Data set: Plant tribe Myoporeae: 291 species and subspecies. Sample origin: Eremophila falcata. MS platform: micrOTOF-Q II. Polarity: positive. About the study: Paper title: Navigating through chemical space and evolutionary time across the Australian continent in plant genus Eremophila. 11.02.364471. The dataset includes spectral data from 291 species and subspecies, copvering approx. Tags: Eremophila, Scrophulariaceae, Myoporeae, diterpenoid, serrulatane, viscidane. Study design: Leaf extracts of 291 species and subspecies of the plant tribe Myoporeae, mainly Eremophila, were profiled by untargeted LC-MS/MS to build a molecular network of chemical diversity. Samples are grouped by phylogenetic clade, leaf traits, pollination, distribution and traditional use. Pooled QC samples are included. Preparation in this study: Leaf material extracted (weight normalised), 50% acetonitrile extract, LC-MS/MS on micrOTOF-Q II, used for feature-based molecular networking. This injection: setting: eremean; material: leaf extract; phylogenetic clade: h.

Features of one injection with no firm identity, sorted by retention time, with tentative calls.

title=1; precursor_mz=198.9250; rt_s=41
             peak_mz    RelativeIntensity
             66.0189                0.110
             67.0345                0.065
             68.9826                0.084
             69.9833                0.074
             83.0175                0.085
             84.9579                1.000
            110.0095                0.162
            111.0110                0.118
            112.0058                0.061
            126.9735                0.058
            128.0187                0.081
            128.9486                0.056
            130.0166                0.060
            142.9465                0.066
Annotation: Reads as inorganic or metal-containing ion. This scan alone may not settle the call.

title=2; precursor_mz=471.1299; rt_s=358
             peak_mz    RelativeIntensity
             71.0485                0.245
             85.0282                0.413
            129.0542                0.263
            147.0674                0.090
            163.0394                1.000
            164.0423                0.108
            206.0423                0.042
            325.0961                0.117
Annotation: Reads as metal adduct ion.

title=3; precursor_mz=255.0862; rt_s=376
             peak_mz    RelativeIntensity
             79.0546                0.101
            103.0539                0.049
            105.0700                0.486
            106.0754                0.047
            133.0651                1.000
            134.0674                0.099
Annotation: Tentative composition C12H15O6+.
Assigned peaks: 79.0546: C6H7+ | 103.0539: C8H7+ | 105.0700: C8H9+ | 133.0651: C9H9O+

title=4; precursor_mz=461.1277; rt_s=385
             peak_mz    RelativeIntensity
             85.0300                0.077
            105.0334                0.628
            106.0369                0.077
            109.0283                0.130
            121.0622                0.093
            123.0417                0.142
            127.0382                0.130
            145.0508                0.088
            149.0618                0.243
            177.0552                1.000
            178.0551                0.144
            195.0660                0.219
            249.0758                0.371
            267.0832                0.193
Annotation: C19H25O13+; most likely C19H24O13 as [M+H]+. No structure assigned.
Assigned peaks: 85.0300: C4H5O2+ | 105.0334: C7H5O+ | 109.0283: C6H5O2+ | 127.0382: C6H7O3+ | 145.0508: C6H9O4+ | 177.0552: C10H9O3+ | 195.0660: C10H11O4+ | 249.0758: C13H13O5+ | 267.0832: C13H15O6+

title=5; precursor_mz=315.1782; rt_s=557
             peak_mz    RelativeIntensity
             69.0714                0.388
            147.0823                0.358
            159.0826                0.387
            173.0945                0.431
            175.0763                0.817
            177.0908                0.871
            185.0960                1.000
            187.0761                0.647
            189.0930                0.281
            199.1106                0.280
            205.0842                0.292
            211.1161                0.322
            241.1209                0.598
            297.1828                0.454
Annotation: Likely calcium adduct ion: CaC14H31N2OS+.

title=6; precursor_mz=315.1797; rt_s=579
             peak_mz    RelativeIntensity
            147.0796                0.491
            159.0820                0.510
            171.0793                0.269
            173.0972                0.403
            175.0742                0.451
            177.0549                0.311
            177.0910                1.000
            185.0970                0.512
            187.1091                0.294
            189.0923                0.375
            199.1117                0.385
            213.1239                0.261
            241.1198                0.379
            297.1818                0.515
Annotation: Likely calcium adduct ion: CaC14H31N2OS+.

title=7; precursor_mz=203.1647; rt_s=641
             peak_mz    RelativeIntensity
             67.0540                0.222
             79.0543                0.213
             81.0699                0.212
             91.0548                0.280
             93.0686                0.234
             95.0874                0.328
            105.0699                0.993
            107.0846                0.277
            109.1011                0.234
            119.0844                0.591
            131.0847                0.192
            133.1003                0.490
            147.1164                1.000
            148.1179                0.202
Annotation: Ion formula C11H23O3+; adduct and structure open.
Assigned peaks: 67.0540: C5H7+ | 79.0543: C6H7+ | 81.0699: C6H9+ | 91.0548: C7H7+ | 93.0686: C7H9+ | 105.0699: C8H9+ | 107.0846: C8H11+ | 109.1011: C8H13+ | 119.0844: C9H11+ | 133.1003: C10H13+

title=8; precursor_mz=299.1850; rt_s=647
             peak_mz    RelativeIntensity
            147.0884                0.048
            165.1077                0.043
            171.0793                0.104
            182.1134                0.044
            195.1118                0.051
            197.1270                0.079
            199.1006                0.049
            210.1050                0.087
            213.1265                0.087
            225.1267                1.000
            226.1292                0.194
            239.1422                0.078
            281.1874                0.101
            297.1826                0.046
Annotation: Ion formula C16H27O5+; adduct and structure open. This scan alone may not settle the call.

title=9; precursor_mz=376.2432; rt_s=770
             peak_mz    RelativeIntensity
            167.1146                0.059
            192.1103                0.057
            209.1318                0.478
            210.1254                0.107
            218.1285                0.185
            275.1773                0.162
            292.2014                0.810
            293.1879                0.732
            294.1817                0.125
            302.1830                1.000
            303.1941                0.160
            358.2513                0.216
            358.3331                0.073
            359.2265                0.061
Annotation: Tentative composition C22H34NO4+. This scan alone may not settle the call.
Assigned peaks: 275.1773: C21H23+ | 293.1879: C21H25O+ | 303.1941: C19H27O3+

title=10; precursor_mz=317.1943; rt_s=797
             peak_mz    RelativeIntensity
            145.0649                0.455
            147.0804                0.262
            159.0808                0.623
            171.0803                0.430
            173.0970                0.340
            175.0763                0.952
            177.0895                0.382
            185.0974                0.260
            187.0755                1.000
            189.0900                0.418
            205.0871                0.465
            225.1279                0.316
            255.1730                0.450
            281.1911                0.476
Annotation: Likely calcium adduct ion: CaC16H34OCl+.

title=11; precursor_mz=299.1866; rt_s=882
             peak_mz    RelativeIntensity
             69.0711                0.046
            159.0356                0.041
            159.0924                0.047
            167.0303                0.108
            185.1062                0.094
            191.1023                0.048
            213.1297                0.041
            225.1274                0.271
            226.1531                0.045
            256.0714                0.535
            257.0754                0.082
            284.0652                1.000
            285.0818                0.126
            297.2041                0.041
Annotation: Tentative composition C16H27O5+. This scan alone may not settle the call.

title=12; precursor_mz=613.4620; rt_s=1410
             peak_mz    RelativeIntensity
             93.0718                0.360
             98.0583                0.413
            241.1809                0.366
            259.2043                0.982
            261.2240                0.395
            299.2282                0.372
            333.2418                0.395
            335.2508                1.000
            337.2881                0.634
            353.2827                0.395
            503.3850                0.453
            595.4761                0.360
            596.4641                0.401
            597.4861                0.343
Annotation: Tentative composition C35H65O8+. This scan alone may not settle the call.

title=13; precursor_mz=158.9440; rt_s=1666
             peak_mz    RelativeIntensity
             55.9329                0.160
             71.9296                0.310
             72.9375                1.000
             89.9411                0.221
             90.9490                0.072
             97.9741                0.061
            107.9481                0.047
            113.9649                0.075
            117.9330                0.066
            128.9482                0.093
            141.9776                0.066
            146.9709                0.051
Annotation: Reads as inorganic or metal-containing ion.

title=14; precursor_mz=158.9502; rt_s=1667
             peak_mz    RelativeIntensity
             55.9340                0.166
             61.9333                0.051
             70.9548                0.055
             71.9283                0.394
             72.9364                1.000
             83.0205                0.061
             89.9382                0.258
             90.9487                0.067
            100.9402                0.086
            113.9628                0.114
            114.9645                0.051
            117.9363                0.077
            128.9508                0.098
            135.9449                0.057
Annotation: Reads as inorganic or metal-containing ion.

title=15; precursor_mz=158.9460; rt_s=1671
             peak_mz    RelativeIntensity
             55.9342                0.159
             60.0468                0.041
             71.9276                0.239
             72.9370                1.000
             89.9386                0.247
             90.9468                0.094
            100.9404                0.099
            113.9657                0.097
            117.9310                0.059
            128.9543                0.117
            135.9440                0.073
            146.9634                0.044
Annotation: Reads as inorganic or metal-containing ion.

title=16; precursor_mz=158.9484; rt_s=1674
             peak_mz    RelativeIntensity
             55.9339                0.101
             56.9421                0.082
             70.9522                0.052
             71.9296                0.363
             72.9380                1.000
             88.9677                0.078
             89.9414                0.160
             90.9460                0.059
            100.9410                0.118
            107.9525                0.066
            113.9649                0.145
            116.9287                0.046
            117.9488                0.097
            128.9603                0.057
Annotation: Reads as inorganic or metal-containing ion.

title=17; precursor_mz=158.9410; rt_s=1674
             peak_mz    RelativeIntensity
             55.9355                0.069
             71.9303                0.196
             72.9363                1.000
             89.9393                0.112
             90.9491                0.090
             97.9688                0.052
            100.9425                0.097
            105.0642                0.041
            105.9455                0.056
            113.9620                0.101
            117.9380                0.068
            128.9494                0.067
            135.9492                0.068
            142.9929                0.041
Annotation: Reads as inorganic or metal-containing ion.
